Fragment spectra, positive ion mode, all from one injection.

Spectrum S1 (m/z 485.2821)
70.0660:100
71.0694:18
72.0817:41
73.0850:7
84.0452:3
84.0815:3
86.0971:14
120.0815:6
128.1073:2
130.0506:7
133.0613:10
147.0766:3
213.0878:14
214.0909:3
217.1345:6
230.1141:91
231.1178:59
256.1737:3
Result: By mass alone: 130.0506 C5H8NO3+, 120.0815 C8H10N+, 86.0971 C5H12N+. Formula: undetermined. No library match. Eluted at 8.1 min.

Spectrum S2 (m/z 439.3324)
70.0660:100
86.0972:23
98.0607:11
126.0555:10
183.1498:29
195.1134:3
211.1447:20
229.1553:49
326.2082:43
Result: By mass alone: 126.0555 C6H8NO2+, 98.0607 C5H8NO+, 86.0972 C5H12N+. Possible markers: 86.0972 (leucine or isoleucine immonium). Formula: undetermined. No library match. Eluted at 8.1 min.

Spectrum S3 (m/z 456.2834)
70.0660:83 = C4H8N+
72.0818:18 = C4H10N+
84.0451:3
84.0816:28 = C5H10N+
86.0972:51 = C5H12N+
116.0712:3
120.0812:20 = C8H10N+
127.0871:73 = C6H11N2O+
129.1029:12 = C6H13N2O+
155.0819:100 = C7H11N2O2+
183.1498:12 = C10H19N2O+
211.1454:4
229.1552:14 = C11H21N2O3+
240.1710:18 = C12H22N3O2+
250.1552:4
268.1664:20 = C13H22N3O3+ (loss of C8H16N2O3)
325.1882:13 = C15H25N4O4+ (loss of C6H13NO2)
456.2846:19 = C21H38N5O6+ precursor
Result: Likely formula C21H37N5O6 ([M+H]+, ion C21H38N5O6+). Eluted at 8.1 min.

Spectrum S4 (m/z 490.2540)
70.0660:100 = C4H8N+
72.0817:7 = C4H10N+
79.9770:4
86.0972:18 = C5H12N+
110.0719:6 = C5H8N3+
116.0712:15 = C5H10NO2+
127.0867:5 = C6H11N2O+
146.1087:4
169.1341:4 = C9H17N2O+
183.1501:6 = C10H19N2O+
212.1037:6 = C9H14N3O3+
240.1245:4 = C12H18NO4+
263.1400:5 = C14H19N2O3+
325.1892:4 = C18H26N2NaO2+ (loss of C5H11NO5)
334.0535:4
376.7224:3
478.0752:4
484.0088:4
Result: Best ion formula, uncertain: C23H37N3NaO7+. This ion alone may not settle the call. Eluted at 8.2 min.

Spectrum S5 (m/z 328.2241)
70.0660:22 = C4H8N+
72.0816:44 = C4H10N+
86.0972:39 = C5H12N+
116.0712:100 = C5H10NO2+
164.0937:5
185.1654:51 = C10H21N2O+ (loss of C6H9NO3)
197.0929:2
213.1603:22 = C11H21N2O2+ (loss of C5H9NO2)
229.1552:12 = C11H21N2O3+ (loss of C5H9NO)
Result: [M+H]+ of C16H29N3O4; a weak lead is Leu-Val-Pro, CC(C)CC(N)C(=O)NC(C(=O)N1CCCC1C(=O)O)C(C)C or something close to it. Eluted at 8.2 min.
Ranked candidates for C16H29N3O4 [M+H]+: 0.10 Ile-Val-Pro, CCC(C)C(N)C(=O)NC(C(=O)N1CCCC1C(=O)O)C(C)C | 0.08 Val-Ile-Pro, CCC(C)C(NC(=O)C(N)C(C)C)C(=O)N1CCCC1C(=O)O | 0.06 Leu-Val-Pro, CC(C)CC(N)C(=O)NC(C(=O)N1CCCC1C(=O)O)C(C)C | 0.04 Val-Leu-Pro, CC(C)CC(NC(=O)C(N)C(C)C)C(=O)N1CCCC1C(=O)O | 0.72 not listed

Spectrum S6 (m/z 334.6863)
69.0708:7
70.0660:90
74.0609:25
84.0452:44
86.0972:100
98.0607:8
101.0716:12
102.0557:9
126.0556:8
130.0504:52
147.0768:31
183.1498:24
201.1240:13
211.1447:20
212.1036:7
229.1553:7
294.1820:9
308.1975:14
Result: By mass alone: 130.0504 C5H8NO3+, 126.0556 C6H8NO2+, 102.0557 C4H8NO2+, 101.0716 C4H9N2O+, 98.0607 C5H8NO+, 86.0972 C5H12N+, 84.0452 C4H6NO+. Possible markers: 86.0972 (leucine or isoleucine immonium), 84.0452 (glutamate or glutamine fragment). Formula: undetermined. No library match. Eluted at 8.3 min.

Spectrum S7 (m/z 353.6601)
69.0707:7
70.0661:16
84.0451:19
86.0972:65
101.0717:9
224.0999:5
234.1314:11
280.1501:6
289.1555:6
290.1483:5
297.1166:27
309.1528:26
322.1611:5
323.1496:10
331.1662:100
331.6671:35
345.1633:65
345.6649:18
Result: By mass alone: 101.0717 C4H9N2O+, 86.0972 C5H12N+, 84.0451 C4H6NO+. Possible markers: 86.0972 (leucine or isoleucine immonium), 84.0451 (glutamate or glutamine fragment). Formula: undetermined. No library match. Eluted at 8.3 min.

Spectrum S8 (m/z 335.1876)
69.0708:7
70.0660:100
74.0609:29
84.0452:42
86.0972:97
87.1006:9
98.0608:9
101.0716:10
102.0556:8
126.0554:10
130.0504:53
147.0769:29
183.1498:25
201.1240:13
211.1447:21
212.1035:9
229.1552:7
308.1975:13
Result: By mass alone: 130.0504 C5H8NO3+, 126.0554 C6H8NO2+, 102.0556 C4H8NO2+, 101.0716 C4H9N2O+, 98.0608 C5H8NO+, 86.0972 C5H12N+, 84.0452 C4H6NO+. Possible markers: 86.0972 (leucine or isoleucine immonium), 84.0452 (glutamate or glutamine fragment). Formula: undetermined. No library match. Eluted at 8.3 min.

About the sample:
Species: Bacillus amyloliquefaciens
Mass spectrometer: Q Exactive
Preparation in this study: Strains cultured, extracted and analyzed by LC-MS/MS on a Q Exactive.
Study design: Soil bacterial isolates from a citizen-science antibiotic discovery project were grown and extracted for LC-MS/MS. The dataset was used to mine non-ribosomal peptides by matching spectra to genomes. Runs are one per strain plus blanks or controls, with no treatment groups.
Sample metadata: strain: GZYCT-4
Title: Tiny Earth JGI strains Batch 1
